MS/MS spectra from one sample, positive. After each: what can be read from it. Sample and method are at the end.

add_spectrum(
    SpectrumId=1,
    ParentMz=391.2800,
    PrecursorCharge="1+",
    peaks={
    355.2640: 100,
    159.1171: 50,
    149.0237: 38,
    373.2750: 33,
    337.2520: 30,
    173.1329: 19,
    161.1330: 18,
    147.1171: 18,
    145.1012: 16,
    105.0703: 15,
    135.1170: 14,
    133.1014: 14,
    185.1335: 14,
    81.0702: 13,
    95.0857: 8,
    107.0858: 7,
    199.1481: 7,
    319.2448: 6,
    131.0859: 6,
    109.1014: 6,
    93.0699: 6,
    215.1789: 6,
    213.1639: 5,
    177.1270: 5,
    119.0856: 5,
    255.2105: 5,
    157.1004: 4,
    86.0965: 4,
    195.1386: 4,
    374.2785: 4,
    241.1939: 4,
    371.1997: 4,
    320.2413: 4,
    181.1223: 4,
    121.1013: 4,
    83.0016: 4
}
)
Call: Small ions: 173.1329 C13H17+, 161.1330 C12H17+, 159.1171 C12H15+, 147.1171 C11H15+, 145.1012 C11H13+, 135.1170 C10H15+, 133.1014 C10H13+, 131.0859 C10H11+, 109.1014 C8H13+, 107.0858 C8H11+, 105.0703 C8H9+, 95.0857 C7H11+, 93.0699 C7H9+, 81.0702 C6H9+. No confident formula. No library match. Retention 273 s.

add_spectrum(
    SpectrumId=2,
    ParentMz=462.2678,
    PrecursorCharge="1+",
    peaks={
    126.0221: (100, "C2H8NO3S+"),
    337.2527: (70, "C24H33O+"),
    462.2677: (55, "C26H40NO4S+ precursor"),
    319.2422: (43, "C24H31+"),
    209.1327: (42, "C16H17+"),
    227.1435: (36, "C16H19O+"),
    208.0641: (28, "C7H14NO4S+"),
    199.1483: (21, "C15H19+"),
    159.1171: (19, "C12H15+"),
    213.1640: (19, "C16H21+"),
    227.1787: 15,
    185.1326: (12, "C14H17+"),
    107.0856: (12, "C8H11+"),
    157.1014: (12, "C12H13+"),
    211.1483: (11, "C16H19+"),
    225.1642: (11, "C17H21+"),
    145.1012: (11, "C11H13+"),
    241.1953: (11, "C18H25+"),
    133.1013: (9, "C10H13+"),
    81.0701: (9, "C6H9+"),
    105.0700: (9, "C8H9+"),
    147.1169: (9, "C11H15+"),
    119.0856: (9, "C9H11+"),
    183.1169: (9, "C14H15+"),
    171.1170: (8, "C13H15+"),
    95.0856: (8, "C7H11+"),
    131.0857: (8, "C10H11+"),
    161.1327: (8, "C12H17+"),
    338.2560: 7,
    121.1013: (7, "C9H13+"),
    93.0700: (7, "C7H9+"),
    135.1169: (6, "C10H15+"),
    201.1639: (6, "C15H21+"),
    295.2422: (6, "C22H31+"),
    109.1013: (6, "C8H13+"),
    85.0650: (6, "C5H9O+")
}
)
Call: Ion formula probably C26H40NO4S+. Estimated probability 0.64. Retention 266 s.

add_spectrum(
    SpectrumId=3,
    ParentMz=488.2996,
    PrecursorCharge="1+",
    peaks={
    488.2990: (100, "C26H43NNaO6+ precursor"),
    86.0968: (21, "C5H12N+"),
    470.2878: (11, "C26H41NNaO5+ loss of H2O"),
    72.0811: (8, "C4H10N+"),
    413.2660: (8, "C24H38NaO4+ loss of C2H5NO2"),
    215.1217: 4,
    243.1163: (3, "C19H15+"),
    132.1020: (3, "C6H14NO2+"),
    465.2511: 2,
    350.9736: 2,
    276.7285: 2,
    250.9372: 2,
    466.6690: 2,
    270.1234: 2,
    459.6526: 2,
    84.0808: (1, "C5H10N+"),
    62.0188: 1
}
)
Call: Tentatively glycocholic acid, CC(CCC(=O)NCC(=O)O)C1CCC2C3C(O)CC4CC(O)CCC4(C)C3CC(O)C12C or a related isomer (C26H43NO6, [M+Na]+). A better scan would help confirm this. Estimated probability 0.65. Retention 269 s.
Candidates for C26H43NO6 [M+Na]+, with the chance of each: CC(CCC(=O)NCC(=O)O)C1CCC2C3CC(O)C4CC(O)CCC4(C)C3CC(O)C12C (0.09); CC(CCC(=O)NCC(=O)O)C1CCC2C3(O)CCC4CC(O)CCC4(C)C3CC(O)C12C (0.06); glycocholic acid, CC(CCC(=O)NCC(=O)O)C1CCC2C3C(O)CC4CC(O)CCC4(C)C3CC(O)C12C (0.03); not listed (0.82)

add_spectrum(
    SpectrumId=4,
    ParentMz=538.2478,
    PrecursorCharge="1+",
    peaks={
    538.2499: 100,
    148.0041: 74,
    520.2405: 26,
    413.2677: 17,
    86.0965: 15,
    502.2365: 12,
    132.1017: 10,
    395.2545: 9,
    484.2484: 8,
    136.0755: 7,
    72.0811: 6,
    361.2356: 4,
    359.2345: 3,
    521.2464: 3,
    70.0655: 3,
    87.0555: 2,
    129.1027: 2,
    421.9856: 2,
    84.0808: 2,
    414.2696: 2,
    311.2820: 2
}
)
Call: Small ions: 86.0965 C5H12N+, 72.0811 C4H10N+. Possible markers: 86.0965 (leucine or isoleucine immonium). No confident formula. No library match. Retention 277 s.

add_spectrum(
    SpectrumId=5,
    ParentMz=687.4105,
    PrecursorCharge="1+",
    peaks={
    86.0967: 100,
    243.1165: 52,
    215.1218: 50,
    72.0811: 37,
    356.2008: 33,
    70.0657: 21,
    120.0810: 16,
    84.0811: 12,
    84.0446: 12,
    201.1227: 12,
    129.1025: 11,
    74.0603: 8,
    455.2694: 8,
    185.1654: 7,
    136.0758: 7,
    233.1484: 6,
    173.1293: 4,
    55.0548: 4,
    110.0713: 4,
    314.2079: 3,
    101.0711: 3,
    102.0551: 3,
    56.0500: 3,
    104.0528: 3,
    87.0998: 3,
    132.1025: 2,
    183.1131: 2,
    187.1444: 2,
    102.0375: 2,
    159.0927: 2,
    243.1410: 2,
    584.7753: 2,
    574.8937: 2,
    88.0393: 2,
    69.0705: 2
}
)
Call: Small ions: 136.0758 C8H10NO+, 120.0810 C8H10N+, 86.0967 C5H12N+, 84.0811 C5H10N+, 84.0446 C4H6NO+, 74.0603 C3H8NO+, 72.0811 C4H10N+, 70.0657 C4H8N+. Possible markers: 120.0810 (phenylalanine immonium), 86.0967 (leucine or isoleucine immonium), 70.0657 (proline immonium). No confident formula. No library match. Retention 267 s.

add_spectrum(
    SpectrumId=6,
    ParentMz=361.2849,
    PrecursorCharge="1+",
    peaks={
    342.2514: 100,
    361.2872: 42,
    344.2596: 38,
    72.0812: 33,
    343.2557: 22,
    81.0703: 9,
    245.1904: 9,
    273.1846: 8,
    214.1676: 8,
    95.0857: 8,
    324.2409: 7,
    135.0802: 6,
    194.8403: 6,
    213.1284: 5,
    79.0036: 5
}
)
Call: Ion formula probably C22H37N2O2+. Retention 272 s.

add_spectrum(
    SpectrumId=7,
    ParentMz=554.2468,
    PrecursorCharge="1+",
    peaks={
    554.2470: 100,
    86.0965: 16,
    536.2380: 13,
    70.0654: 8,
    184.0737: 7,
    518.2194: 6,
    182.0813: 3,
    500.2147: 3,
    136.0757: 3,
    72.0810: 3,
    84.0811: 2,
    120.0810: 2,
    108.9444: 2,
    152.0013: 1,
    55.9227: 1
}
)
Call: Precursor loses H2O to 536.2380, 3 H2O to 500.2147. Small ions: 120.0810 C8H10N+, 86.0965 C5H12N+, 84.0811 C5H10N+, 72.0810 C4H10N+, 70.0654 C4H8N+. Possible markers: 70.0654 (proline immonium). No confident formula. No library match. Retention 267 s.

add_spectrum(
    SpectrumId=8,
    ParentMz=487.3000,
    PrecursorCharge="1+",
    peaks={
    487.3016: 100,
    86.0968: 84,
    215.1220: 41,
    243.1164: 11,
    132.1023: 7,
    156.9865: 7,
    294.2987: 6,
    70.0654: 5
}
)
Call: Small ions: 132.1023 C6H14NO2+, 86.0968 C5H12N+, 70.0654 C4H8N+. Possible markers: 86.0968 (leucine or isoleucine immonium). Formula candidates: C28H43N2O3S+, score 0.09. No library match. Retention 272 s.

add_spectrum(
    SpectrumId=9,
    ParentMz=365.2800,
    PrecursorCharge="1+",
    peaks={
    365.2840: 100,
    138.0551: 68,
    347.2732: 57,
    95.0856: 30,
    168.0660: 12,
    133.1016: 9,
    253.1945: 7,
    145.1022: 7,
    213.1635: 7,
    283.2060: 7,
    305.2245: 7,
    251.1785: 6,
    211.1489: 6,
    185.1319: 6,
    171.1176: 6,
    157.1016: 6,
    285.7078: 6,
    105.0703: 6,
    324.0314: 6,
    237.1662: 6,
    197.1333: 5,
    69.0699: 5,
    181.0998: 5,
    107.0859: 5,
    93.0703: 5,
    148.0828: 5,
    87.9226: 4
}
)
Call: Small ions: 168.0660 C8H10NO3+, 157.1016 C12H13+, 138.0551 C7H8NO2+, 133.1016 C10H13+, 107.0859 C8H11+, 105.0703 C8H9+, 95.0856 C7H11+, 93.0703 C7H9+, 69.0699 C5H9+. No confident formula. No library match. Retention 268 s.

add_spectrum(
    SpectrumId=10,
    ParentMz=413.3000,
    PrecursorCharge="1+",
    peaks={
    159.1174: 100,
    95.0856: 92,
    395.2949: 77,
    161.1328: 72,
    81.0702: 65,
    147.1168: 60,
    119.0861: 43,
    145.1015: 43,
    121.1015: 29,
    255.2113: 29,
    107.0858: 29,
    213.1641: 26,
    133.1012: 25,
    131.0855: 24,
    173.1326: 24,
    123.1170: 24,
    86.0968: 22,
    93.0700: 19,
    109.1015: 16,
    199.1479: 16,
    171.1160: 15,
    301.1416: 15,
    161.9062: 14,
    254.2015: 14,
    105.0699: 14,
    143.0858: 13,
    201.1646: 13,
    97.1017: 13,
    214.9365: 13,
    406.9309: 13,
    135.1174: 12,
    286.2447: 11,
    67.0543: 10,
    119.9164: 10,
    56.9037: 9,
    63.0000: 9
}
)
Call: Small ions: 173.1326 C13H17+, 161.1328 C12H17+, 159.1174 C12H15+, 147.1168 C11H15+, 145.1015 C11H13+, 143.0858 C11H11+, 135.1174 C10H15+, 133.1012 C10H13+, 131.0855 C10H11+, 123.1170 C9H15+, 121.1015 C9H13+, 119.0861 C9H11+, 109.1015 C8H13+, 107.0858 C8H11+, 105.0699 C8H9+, 97.1017 C7H13+, 95.0856 C7H11+, 93.0700 C7H9+, 86.0968 C5H12N+, 81.0702 C6H9+, 67.0543 C5H7+. Possible markers: 86.0968 (leucine or isoleucine immonium). No confident formula. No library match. Retention 277 s.

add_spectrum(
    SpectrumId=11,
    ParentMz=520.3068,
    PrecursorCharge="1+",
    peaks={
    520.3086: (100, "C27H47NNaO5S+ precursor"),
    148.0041: 40,
    456.3093: (29, "C26H43NNaO4+ loss of CH4OS"),
    357.2411: (6, "C21H34NaO3+"),
    86.0967: (6, "C5H12N+"),
    395.2556: 4,
    457.3124: 4,
    289.1780: (3, "C16H26NaO3+"),
    70.0655: (3, "C4H8N+"),
    484.2538: 2,
    502.2617: 2,
    122.0576: (2, "C5H9NNaO+"),
    72.0810: (2, "C4H10N+"),
    363.1490: 1,
    213.0800: 1,
    69.0703: 1,
    129.1023: 1,
    84.0811: 1,
    120.0816: 1,
    361.3412: 1,
    101.0713: 1,
    130.9357: 1,
    182.1725: 1,
    250.7539: 1,
    239.1811: 1
}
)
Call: Likely formula C27H47NO5S ([M+Na]+, ion C27H47NNaO5S+). Estimated probability 0.80. Retention 260 s.
Candidates for C27H47NO5S [M+Na]+, with the chance of each: CC1CCC2(C)C(C1)CC(O)C1C2CCC2(C)C(C(C)CCC(=O)NCCS(=O)(=O)O)CCC12 (0.08); CC(CCC(=O)NCCS(=O)(=O)O)C1CCC2C1(C)CCC1C3(C)CCCCC3CC(O)C12C (0.07); COC1CCC2(C)C(CCC3C2CCC2(C)C(C(C)CCC(=O)NCCS(=O)(=O)O)CCC32)C1 (in silico) (0.07); CC(CCCC(=O)NCCS(=O)(=O)O)C1CCC2C3CCC4CC(O)CCC4(C)C3CCC12C (in silico) (0.04); CC(CC(C)C1CCC2C3CCC4CC(O)CCC4(C)C3CCC12C)C(=O)NCCS(=O)(=O)O (0.04); not listed (0.70)

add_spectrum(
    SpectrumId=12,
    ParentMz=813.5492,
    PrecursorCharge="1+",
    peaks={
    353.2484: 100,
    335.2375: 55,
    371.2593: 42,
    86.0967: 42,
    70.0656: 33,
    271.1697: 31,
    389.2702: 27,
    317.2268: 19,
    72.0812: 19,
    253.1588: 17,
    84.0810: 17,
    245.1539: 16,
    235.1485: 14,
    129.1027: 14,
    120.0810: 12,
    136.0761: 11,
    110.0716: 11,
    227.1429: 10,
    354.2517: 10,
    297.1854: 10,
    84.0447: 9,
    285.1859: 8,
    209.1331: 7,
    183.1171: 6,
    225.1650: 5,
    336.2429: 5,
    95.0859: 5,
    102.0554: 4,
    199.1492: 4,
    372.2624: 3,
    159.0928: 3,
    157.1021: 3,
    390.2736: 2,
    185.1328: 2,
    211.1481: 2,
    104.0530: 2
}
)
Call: Small ions: 136.0761 C8H10NO+, 120.0810 C8H10N+, 110.0716 C5H8N3+, 86.0967 C5H12N+, 84.0810 C5H10N+, 84.0447 C4H6NO+, 72.0812 C4H10N+, 70.0656 C4H8N+. Possible markers: 86.0967 (leucine or isoleucine immonium), 84.0810 (lysine or pipecolate immonium), 70.0656 (proline immonium). No confident formula. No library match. Retention 276 s.

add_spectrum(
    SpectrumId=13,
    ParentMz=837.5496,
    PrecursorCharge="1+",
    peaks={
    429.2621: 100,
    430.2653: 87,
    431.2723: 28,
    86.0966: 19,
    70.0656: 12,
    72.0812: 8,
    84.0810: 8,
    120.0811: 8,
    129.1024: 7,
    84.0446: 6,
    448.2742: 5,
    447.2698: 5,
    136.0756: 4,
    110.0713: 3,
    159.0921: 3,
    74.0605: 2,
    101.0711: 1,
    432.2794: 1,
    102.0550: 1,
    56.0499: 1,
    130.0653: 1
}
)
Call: Small ions: 120.0811 C8H10N+, 86.0966 C5H12N+, 84.0810 C5H10N+, 84.0446 C4H6NO+, 72.0812 C4H10N+, 70.0656 C4H8N+. Possible markers: 86.0966 (leucine or isoleucine immonium). No confident formula. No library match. Retention 275 s.

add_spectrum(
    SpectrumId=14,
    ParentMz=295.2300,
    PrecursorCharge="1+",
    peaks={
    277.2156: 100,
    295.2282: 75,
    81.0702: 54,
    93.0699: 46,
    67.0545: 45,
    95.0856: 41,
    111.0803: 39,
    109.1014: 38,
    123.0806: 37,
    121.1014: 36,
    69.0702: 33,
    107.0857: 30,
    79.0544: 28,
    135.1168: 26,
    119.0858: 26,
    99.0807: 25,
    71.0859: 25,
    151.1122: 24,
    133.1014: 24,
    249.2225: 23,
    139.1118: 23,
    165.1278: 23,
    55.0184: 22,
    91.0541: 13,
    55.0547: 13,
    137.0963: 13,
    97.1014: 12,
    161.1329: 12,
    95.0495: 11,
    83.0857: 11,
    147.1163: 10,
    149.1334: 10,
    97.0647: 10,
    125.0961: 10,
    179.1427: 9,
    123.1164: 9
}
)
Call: Small ions: 95.0856 C7H11+, 95.0495 C6H7O+, 93.0699 C7H9+, 91.0541 C7H7+, 83.0857 C6H11+, 81.0702 C6H9+, 79.0544 C6H7+, 71.0859 C5H11+, 69.0702 C5H9+, 67.0545 C5H7+, 55.0547 C4H7+, 55.0184 C3H3O+. No confident formula. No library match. Retention 264 s.

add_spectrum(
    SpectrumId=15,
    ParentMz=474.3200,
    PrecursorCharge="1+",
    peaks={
    120.0657: (100, "C4H10NO3+"),
    337.2533: (83, "C24H33O+"),
    456.3135: (53, "C28H42NO4+ loss of H2O"),
    102.0550: (42, "C4H8NO2+"),
    319.2428: 31,
    86.0964: (27, "C5H12N+"),
    209.1326: (25, "C16H17+"),
    74.0605: (23, "C3H8NO+"),
    474.3253: (13, "C28H44NO5+ precursor"),
    179.0489: (9, "C13H7O+"),
    213.1629: 9,
    338.2556: 8,
    199.1493: (8, "C15H19+"),
    202.1070: (8, "C9H16NO4+"),
    227.1445: 7,
    81.0699: (7, "C6H9+"),
    227.1810: 7,
    78.0340: (7, "C5H4N+"),
    299.1366: 7,
    56.0500: (7, "C3H6N+"),
    70.0657: (6, "C4H8N+"),
    109.1019: (6, "C8H13+"),
    449.7382: 6,
    231.1743: (6, "C16H23O+"),
    216.9745: 6,
    398.0264: 6,
    304.2207: 5,
    300.1342: 5,
    102.9483: 5,
    52.9019: 5,
    67.0546: (5, "C5H7+")
}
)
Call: Tentatively Thr-CA, CC(O)C(NC(=O)CCC(C)C1CCC2C3C(O)CC4CC(O)CCC4(C)C3CC(O)C12C)C(=O)O (C28H47NO7, [M+H-2H2O]+). Likely class: Steroids and steroid derivatives. Estimated probability 0.55. Retention 267 s.
Candidates for C28H47NO7 [M+H-2H2O]+, with the chance of each: Thr-CA, CC(O)C(NC(=O)CCC(C)C1CCC2C3C(O)CC4CC(O)CCC4(C)C3CC(O)C12C)C(=O)O (0.55); CC(CCC(=O)NC(CCO)C(=O)O)C1CCC2C3C(O)CC4CC(O)CCC4(C)C3CC(O)C12C (in silico) (0.04); not listed (0.41)

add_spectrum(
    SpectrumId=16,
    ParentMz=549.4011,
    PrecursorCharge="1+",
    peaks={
    549.4039: (100, "C30H53N4O5+ precursor"),
    86.0968: (31, "C5H12N+"),
    72.0811: (18, "C4H10N+"),
    70.0655: (16, "C4H8N+"),
    175.1191: (8, "C6H15N4O2+"),
    158.0930: (8, "C6H12N3O2+"),
    116.0709: (7, "C5H10NO2+"),
    129.1024: 6,
    120.0810: (5, "C8H10N+"),
    367.1189: 5,
    387.8830: 4,
    84.0813: (4, "C5H10N+"),
    136.0765: (4, "C8H10NO+"),
    110.0712: (4, "C5H8N3+"),
    482.8839: 4,
    130.0858: (4, "C6H12NO2+"),
    314.7834: 4,
    330.6822: 4,
    153.1946: 3,
    334.7817: 3,
    57.0502: 3
}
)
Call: Ion formula probably C30H53N4O5+. Estimated probability 0.72. Retention 269 s.
Candidates for C30H52N4O5 [M+H]+, with the chance of each: Arg-HDCA, CC(CCC(=O)NC(CCCNC(=N)N)C(=O)O)C1CCC2C3CC(O)C4CC(O)CCC4(C)C3CCC12C (in silico) (0.07); Arg-DCA, CC(CCC(=O)NC(CCCNC(=N)N)C(=O)O)C1CCC2C3CCC4CC(O)CCC4(C)C3CC(O)C12C (0.06); not listed (0.87)

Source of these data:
Sample origin: Mus musculus
Instrument: Q Exactive
Study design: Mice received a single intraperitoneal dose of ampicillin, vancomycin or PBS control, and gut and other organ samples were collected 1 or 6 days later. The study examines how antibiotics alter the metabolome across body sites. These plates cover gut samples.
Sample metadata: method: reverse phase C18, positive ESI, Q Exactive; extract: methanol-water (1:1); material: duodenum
Dataset: ABX 3D Mouse Plates 1-16
